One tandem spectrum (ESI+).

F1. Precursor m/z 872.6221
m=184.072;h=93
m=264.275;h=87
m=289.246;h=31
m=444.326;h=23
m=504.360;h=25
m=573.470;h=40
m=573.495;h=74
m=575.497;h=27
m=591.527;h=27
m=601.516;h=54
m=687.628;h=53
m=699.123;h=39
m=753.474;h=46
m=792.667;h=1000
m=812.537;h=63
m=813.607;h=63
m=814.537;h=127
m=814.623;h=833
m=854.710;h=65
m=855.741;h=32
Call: Tentatively the lipid SHexCer 42:2;O2 (C48H91NO11S, [M+H-H2O]+). This ion alone may not settle the call. Retention 6.9 min.

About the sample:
Sample metadata: method: positive ion mode; run type: pooled QC
Dataset: Metabolomics Workbench ST000667 - GNPS - Diabetic Microvascular Plasma/Tissue Comparison
Keywords: Metabolomics Workbench, ST000667, MS analysis
